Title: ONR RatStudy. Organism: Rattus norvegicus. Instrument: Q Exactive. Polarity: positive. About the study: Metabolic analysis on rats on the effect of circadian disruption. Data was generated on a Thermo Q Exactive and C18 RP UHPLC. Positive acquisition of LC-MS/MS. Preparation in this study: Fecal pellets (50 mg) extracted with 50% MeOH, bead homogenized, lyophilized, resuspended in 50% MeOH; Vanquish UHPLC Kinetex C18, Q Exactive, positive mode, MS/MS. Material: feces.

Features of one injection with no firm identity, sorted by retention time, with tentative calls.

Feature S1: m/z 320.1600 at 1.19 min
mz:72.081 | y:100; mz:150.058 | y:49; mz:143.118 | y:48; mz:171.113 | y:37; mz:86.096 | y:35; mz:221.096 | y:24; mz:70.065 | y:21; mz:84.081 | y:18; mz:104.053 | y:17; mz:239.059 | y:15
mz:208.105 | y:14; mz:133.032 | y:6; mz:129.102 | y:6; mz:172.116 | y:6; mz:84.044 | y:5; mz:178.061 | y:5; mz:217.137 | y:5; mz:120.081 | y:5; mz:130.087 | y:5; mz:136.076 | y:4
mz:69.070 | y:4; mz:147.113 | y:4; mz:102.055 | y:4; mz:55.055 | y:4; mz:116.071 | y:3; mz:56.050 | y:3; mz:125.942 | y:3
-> Ion formula probably C16H22N3O4+. This ion alone may not settle the call.
Assigned peaks: 221.096 = C14H11N3+•; 178.061 = C8H8N3O2+ loss of C8H14O2; 171.113 = C8H15N2O2+ loss of C8H7NO2; 143.118 = C7H15N2O+ loss of C9H7NO3; 136.076 = C8H10NO+ loss of C8H12N2O3; 130.087 = C6H12NO2+ loss of C10H10N2O2; 129.102 = C6H13N2O+ loss of C10H9NO3; 120.081 = C8H10N+; 86.096 = C5H12N+; 84.081 = C5H10N+; 84.044 = C4H6NO+; 72.081 = C4H10N+; 70.065 = C4H8N+; 69.070 = C5H9+

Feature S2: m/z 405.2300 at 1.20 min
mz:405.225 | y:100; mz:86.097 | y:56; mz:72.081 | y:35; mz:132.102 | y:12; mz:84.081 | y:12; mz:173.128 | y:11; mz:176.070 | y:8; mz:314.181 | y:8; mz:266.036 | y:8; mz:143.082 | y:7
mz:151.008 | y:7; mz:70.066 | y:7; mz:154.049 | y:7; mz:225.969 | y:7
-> Fragments with one fitting formula: 132.102 C6H14NO2+, 86.097 C5H12N+, 84.081 C5H10N+, 72.081 C4H10N+, 70.066 C4H8N+. Formula: undetermined. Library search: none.

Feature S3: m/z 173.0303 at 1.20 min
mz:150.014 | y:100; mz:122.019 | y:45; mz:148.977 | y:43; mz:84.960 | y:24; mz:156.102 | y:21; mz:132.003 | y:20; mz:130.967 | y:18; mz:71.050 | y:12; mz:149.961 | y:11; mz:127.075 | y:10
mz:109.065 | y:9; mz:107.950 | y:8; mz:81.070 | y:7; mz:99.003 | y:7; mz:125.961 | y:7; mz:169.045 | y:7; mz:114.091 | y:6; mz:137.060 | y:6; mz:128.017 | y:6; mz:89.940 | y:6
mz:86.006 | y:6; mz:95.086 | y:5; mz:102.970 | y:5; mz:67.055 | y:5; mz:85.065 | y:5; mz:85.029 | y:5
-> Formula: undetermined. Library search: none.

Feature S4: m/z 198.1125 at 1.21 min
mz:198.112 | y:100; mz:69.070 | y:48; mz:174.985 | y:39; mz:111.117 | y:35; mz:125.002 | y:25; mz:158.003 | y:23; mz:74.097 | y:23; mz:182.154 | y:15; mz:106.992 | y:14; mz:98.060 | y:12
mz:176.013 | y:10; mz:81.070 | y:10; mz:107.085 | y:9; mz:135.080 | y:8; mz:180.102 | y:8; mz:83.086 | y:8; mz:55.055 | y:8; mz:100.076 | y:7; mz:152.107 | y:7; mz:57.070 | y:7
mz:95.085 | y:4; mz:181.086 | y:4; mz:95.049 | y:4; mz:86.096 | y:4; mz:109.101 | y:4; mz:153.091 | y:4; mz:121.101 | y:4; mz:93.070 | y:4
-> Ion formula probably C10H16NO3+.
Assigned peaks: 198.112 = precursor; 181.086 = C10H13O3+ loss of NH3; 180.102 = C10H14NO2+ loss of H2O; 153.091 = C9H13O2+ loss of CH3NO; 152.107 = C9H14NO+ loss of CH2O2; 135.080 = C9H11O+ loss of CH5NO2; 121.101 = C9H13+ loss of CH3NO3; 111.117 = C8H15+ loss of C2HNO3; 109.101 = C8H13+ loss of C2H3NO3; 107.085 = C8H11+ loss of C2H5NO3; 100.076 = C5H10NO+ loss of C5H6O2; 98.060 = C5H8NO+ loss of C5H8O2; 95.085 = C7H11+ loss of C3H5NO3; 95.049 = C6H7O+ loss of C4H9NO2; 93.070 = C7H9+ loss of C3H7NO3; 86.096 = C5H12N+ loss of C5H4O3; 83.086 = C6H11+ loss of C4H5NO3; 81.070 = C6H9+ loss of C4H7NO3; 74.097 = C4H12N+ loss of C6H4O3; 69.070 = C5H9+ loss of C5H7NO3; 57.070 = C4H9+ loss of C6H7NO3; 55.055 = C4H7+ loss of C6H9NO3

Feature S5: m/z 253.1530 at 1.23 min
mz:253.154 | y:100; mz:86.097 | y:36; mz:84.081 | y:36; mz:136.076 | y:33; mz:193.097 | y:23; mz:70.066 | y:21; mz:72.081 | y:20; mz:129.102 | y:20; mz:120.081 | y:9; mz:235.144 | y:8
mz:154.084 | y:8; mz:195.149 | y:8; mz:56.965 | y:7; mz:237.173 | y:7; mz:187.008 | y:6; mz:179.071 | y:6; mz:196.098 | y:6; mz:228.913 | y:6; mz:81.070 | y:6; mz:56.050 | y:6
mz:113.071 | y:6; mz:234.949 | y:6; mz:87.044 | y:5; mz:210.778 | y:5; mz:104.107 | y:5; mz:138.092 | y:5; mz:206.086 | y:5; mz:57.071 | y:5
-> Ion formula probably C11H22N2NaO3+.
Assigned peaks: 253.154 = precursor; 195.149 = C11H19N2O+ loss of H3NaO2; 154.084 = C6H13NNaO2+ loss of C5H9NO; 138.092 = C8H12NO+ loss of C3H10NNaO2; 136.076 = C8H10NO+ loss of C3H12NNaO2; 129.102 = C6H13N2O+ loss of C5H9NaO2; 120.081 = C8H10N+ loss of C3H12NNaO3; 113.071 = C5H9N2O+ loss of C6H13NaO2; 104.107 = C5H14NO+ loss of C6H8NNaO2; 87.044 = C4H7O2+ loss of C7H15N2NaO; 86.097 = C5H12N+ loss of C6H10NNaO3; 84.081 = C5H10N+ loss of C6H12NNaO3; 81.070 = C6H9+ loss of C5H13N2NaO3; 72.081 = C4H10N+ loss of C7H12NNaO3; 70.066 = C4H8N+ loss of C7H14NNaO3; 57.071 = C4H9+ loss of C7H13N2NaO3; 56.050 = C3H6N+ loss of C8H16NNaO3

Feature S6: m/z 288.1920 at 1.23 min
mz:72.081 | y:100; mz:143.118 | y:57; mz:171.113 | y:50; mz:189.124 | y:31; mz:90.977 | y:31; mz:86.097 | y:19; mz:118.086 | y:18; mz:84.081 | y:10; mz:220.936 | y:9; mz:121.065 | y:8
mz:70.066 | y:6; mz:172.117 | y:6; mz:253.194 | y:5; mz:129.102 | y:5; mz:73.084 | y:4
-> Tentatively Val-Ala-Val, CC(NC(=O)C(N)C(C)C)C(=O)NC(C(=O)O)C(C)C or a related isomer (C13H25N3O4, [M+H]+). Likely class: Polypeptides.
Candidates for C13H25N3O4 [M+H]+, with the chance of each: 50% Val-Ala-Val, CC(NC(=O)C(N)C(C)C)C(=O)NC(C(=O)O)C(C)C; 50% not listed
Assigned peaks: 189.124 = C8H17N2O3+ loss of C5H9NO; 171.113 = C8H15N2O2+ loss of C5H11NO2; 143.118 = C7H15N2O+ loss of C6H11NO3; 129.102 = C6H13N2O+ loss of C7H13NO3; 121.065 = C8H9O+ loss of C5H17N3O3; 118.086 = C5H12NO2+ loss of C8H14N2O2; 86.097 = C5H12N+; 84.081 = C5H10N+; 72.081 = C4H10N+; 70.066 = C4H8N+

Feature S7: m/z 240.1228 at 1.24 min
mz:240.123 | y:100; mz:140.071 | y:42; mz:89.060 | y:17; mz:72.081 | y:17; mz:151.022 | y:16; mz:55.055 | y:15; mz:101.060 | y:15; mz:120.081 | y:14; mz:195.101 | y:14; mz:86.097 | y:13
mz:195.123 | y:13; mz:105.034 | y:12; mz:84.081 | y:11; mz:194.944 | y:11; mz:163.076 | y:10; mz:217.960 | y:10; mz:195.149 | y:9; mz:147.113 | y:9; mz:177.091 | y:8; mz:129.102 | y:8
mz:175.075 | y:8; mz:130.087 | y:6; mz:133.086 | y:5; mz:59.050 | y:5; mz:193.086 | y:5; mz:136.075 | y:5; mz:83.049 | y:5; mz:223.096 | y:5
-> Ion formula probably C12H18NO4+.
Assigned peaks: 240.123 = precursor; 223.096 = C12H15O4+ loss of NH3; 195.101 = C11H15O3+ loss of CH3NO; 193.086 = C11H13O3+ loss of CH5NO; 177.091 = C11H13O2+ loss of CH5NO2; 175.075 = C11H11O2+ loss of CH7NO2; 163.076 = C10H11O2+ loss of C2H7NO2; 140.071 = C7H10NO2+ loss of C5H8O2; 136.075 = C8H10NO+ loss of C4H8O3; 133.086 = C6H13O3+ loss of C6H5NO; 130.087 = C6H12NO2+ loss of C6H6O2; 120.081 = C8H10N+ loss of C4H8O4; 105.034 = C7H5O+ loss of C5H13NO3; 101.060 = C5H9O2+ loss of C7H9NO2; 89.060 = C4H9O2+ loss of C8H9NO2; 86.097 = C5H12N+ loss of C7H6O4; 84.081 = C5H10N+ loss of C7H8O4; 83.049 = C5H7O+ loss of C7H11NO3; 72.081 = C4H10N+ loss of C8H8O4; 59.050 = C3H7O+ loss of C9H11NO3; 55.055 = C4H7+ loss of C8H11NO4

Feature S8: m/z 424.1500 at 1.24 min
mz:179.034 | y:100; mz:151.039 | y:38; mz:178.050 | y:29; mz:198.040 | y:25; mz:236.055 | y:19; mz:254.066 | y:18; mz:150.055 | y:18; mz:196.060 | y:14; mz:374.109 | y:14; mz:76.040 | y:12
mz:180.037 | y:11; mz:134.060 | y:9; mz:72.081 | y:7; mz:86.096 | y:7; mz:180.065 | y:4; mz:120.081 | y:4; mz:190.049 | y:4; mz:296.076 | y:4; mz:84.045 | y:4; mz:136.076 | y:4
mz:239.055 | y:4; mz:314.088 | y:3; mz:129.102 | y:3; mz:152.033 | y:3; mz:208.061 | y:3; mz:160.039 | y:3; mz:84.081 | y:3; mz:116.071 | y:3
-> Tentative formulas, best first: C22H22N3O6+ 0.56. Top candidate: [M+H]+ of C22H21N3O6. If C22H22N3O6+: assigned ions: 254.066 C11H12NO6+, 236.055 C11H10NO5+, 198.040 C8H8NO5+, 196.060 C9H10NO4+, 180.065 C9H10NO3+, 179.034 C9H7O4+, 178.050 C9H8NO3+, 151.039 C8H7O3+, 150.055 C8H8NO2+, 134.060 C8H8NO+, 120.081 C8H10N+, 86.096 C5H12N+, 76.040 C2H6NO2+, 72.081 C4H10N+. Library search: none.

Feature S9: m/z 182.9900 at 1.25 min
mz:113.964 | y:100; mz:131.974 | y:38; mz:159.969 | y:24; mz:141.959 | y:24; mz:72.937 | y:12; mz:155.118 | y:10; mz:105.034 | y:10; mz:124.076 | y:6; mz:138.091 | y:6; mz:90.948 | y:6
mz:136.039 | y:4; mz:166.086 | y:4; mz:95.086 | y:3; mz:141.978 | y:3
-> Likely inorganic or metal-containing ion.

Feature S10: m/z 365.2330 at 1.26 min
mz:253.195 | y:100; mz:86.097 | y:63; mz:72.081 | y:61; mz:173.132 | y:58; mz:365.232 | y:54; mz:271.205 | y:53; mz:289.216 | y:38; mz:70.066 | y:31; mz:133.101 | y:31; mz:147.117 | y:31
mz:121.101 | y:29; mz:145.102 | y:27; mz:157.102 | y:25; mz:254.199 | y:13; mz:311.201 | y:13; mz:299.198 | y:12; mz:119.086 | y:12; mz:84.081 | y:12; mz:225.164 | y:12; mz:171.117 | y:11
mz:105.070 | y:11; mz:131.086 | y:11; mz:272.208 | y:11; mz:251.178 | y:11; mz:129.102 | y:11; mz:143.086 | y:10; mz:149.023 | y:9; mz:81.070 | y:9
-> Mass differences fit 3 H2O to 311.201. Fragments with one fitting formula: 173.132 C13H17+, 171.117 C13H15+, 157.102 C12H13+, 147.117 C11H15+, 145.102 C11H13+, 143.086 C11H11+, 133.101 C10H13+, 131.086 C10H11+, 121.101 C9H13+, 119.086 C9H11+, 105.070 C8H9+, 86.097 C5H12N+, 84.081 C5H10N+, 81.070 C6H9+, 72.081 C4H10N+, 70.066 C4H8N+. Tentative formulas, best first: C22H29N4O+ 0.36. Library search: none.

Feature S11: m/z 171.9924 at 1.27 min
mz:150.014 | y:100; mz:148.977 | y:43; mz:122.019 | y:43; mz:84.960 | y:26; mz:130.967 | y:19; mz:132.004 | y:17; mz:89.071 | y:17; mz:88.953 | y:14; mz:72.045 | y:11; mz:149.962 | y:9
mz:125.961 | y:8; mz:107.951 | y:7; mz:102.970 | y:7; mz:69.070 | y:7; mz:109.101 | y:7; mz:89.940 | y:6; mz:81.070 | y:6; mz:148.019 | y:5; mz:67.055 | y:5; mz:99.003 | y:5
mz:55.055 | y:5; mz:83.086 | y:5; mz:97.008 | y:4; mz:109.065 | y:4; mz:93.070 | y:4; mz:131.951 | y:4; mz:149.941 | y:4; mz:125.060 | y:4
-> Likely inorganic or metal-containing ion.

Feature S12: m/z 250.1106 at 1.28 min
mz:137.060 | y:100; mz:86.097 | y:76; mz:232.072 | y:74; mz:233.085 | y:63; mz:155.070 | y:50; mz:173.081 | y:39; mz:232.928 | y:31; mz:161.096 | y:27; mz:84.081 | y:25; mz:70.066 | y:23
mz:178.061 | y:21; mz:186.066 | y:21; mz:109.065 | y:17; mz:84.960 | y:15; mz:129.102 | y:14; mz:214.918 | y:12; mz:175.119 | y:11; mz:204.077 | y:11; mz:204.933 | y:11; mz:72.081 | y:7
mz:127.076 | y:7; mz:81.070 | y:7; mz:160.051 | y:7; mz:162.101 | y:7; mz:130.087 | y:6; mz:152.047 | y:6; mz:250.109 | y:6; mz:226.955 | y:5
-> Ion formula probably C10H20NO4S+.
Assigned peaks: 250.109 = precursor; 233.085 = C10H17O4S+ loss of NH3; 173.081 = C8H13O4+ loss of C2H7NS; 155.070 = C8H11O3+ loss of C2H9NOS; 137.060 = C8H9O2+ loss of C2H11NO2S; 127.076 = C7H11O2+ loss of C3H9NO2S; 109.065 = C7H9O+ loss of C3H11NO3S; 81.070 = C6H9+ loss of C4H11NO4S

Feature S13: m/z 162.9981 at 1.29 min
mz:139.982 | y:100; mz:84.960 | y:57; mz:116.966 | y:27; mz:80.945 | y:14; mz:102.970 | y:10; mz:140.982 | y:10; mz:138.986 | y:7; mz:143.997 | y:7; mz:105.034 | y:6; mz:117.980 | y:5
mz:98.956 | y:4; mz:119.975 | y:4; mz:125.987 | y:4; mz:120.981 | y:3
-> Likely inorganic or metal-containing ion. This scan alone may not settle the call.

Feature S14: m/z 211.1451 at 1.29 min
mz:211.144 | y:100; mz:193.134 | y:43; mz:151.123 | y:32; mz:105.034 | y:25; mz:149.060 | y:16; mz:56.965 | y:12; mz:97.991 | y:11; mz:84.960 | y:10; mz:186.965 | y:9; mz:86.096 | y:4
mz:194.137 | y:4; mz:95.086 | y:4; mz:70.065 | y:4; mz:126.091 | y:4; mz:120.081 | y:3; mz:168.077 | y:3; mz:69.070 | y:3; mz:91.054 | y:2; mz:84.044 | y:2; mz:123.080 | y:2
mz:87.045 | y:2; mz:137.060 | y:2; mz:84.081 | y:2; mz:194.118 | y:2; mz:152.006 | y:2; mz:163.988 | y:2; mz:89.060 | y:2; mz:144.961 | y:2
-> Ion formula probably C11H19N2O2+.
Assigned peaks: 211.144 = precursor; 194.118 = C11H16NO2+ loss of NH3; 193.134 = C11H17N2O+ loss of H2O; 151.123 = C9H15N2+ loss of C2H4O2; 137.060 = C8H9O2+ loss of C3H10N2; 126.091 = C7H12NO+ loss of C4H7NO; 123.080 = C8H11O+ loss of C3H8N2O; 120.081 = C8H10N+ loss of C3H9NO2; 105.034 = C7H5O+ loss of C4H14N2O; 95.086 = C7H11+ loss of C4H8N2O2; 91.054 = C7H7+ loss of C4H12N2O2; 87.045 = C4H7O2+ loss of C7H12N2; 86.096 = C5H12N+ loss of C6H7NO2; 84.081 = C5H10N+ loss of C6H9NO2; 84.044 = C4H6NO+ loss of C7H13NO; 70.065 = C4H8N+ loss of C7H11NO2; 69.070 = C5H9+ loss of C6H10N2O2

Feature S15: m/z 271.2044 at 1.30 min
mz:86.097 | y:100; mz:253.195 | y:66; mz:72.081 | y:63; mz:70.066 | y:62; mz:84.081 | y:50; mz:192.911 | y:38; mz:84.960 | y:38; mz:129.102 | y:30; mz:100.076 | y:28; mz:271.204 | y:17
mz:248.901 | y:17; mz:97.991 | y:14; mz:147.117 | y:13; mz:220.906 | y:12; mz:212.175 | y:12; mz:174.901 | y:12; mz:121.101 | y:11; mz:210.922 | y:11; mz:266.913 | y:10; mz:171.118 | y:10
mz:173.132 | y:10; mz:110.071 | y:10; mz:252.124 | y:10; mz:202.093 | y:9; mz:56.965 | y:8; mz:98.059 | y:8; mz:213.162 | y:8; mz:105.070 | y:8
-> Mass differences fit H2O to 253.195. Fragments with one fitting formula: 173.132 C13H17+, 147.117 C11H15+, 121.101 C9H13+, 105.070 C8H9+, 70.066 C4H8N+. Formula: undetermined. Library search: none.

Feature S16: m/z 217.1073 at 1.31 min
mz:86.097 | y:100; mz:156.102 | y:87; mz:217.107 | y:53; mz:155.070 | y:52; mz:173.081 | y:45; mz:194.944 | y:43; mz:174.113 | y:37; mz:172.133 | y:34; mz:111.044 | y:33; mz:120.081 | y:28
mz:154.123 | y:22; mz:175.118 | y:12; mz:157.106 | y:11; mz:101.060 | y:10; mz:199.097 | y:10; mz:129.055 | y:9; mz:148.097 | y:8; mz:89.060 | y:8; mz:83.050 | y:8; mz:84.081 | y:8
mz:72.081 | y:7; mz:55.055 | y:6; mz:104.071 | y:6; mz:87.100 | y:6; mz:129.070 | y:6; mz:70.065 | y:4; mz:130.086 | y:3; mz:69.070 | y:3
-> Fragments with one fitting formula: 154.123 C9H16NO+, 148.097 C6H14NO3+, 120.081 C8H10N+, 89.060 C4H9O2+, 86.097 C5H12N+, 84.081 C5H10N+, 83.050 C5H7O+, 72.081 C4H10N+, 55.055 C4H7+. Formula: undetermined. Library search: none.

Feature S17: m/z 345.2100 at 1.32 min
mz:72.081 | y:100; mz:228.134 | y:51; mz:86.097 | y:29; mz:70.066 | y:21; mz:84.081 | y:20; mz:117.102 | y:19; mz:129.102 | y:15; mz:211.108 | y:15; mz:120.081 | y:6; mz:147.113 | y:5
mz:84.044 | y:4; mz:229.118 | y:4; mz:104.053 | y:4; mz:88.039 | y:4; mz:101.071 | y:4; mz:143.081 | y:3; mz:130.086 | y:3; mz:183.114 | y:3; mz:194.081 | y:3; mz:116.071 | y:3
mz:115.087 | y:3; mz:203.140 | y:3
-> Fragments with one fitting formula: 147.113 C6H15N2O2+, 120.081 C8H10N+, 117.102 C5H13N2O+, 86.097 C5H12N+, 84.081 C5H10N+, 72.081 C4H10N+, 70.066 C4H8N+. Formula: undetermined. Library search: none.

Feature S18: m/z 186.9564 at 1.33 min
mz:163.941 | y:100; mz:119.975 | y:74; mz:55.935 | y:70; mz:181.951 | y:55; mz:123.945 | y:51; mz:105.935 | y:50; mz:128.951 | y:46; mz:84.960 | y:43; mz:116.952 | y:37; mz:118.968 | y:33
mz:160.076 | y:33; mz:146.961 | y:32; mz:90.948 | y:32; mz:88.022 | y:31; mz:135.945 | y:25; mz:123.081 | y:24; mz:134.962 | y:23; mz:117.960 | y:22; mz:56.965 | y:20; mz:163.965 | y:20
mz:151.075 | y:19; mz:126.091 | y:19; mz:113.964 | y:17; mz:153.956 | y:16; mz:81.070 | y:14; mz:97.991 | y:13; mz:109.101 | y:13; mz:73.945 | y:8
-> Likely inorganic or metal-containing ion.

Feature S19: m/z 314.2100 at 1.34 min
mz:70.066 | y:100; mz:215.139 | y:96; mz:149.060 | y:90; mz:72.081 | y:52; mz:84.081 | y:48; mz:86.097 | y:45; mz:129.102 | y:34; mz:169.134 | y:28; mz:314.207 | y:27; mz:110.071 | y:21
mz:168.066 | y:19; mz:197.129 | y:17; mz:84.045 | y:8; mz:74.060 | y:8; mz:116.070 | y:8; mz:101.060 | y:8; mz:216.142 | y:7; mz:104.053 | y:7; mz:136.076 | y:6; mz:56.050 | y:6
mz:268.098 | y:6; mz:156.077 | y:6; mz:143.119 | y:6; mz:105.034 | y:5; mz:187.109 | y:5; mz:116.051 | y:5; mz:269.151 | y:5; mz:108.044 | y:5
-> C15H28N3O4+; most likely C15H27N3O4 as [M+H]+. No structure assigned.
Assigned peaks: 314.207 = precursor; 269.151 = C13H21N2O4+ loss of C2H7N; 215.139 = C10H19N2O3+ loss of C5H9NO; 197.129 = C10H17N2O2+ loss of C5H11NO2; 187.109 = C8H15N2O3+ loss of C7H13NO; 169.134 = C9H17N2O+ loss of C6H11NO3; 168.066 = C8H10NO3+ loss of C7H18N2O; 156.077 = C6H10N3O2+ loss of C9H18O2; 149.060 = C9H9O2+ loss of C6H19N3O2; 143.119 = C7H15N2O+ loss of C8H13NO3; 136.076 = C8H10NO+ loss of C7H18N2O3; 129.102 = C6H13N2O+ loss of C9H15NO3; 116.070 = C5H10NO2+ loss of C10H18N2O2; 110.071 = C5H8N3+; 108.044 = C6H6NO+; 105.034 = C7H5O+; 101.060 = C5H9O2+; 86.097 = C5H12N+; 84.081 = C5H10N+; 84.045 = C4H6NO+; 74.060 = C3H8NO+; 72.081 = C4H10N+; 70.066 = C4H8N+; 56.050 = C3H6N+
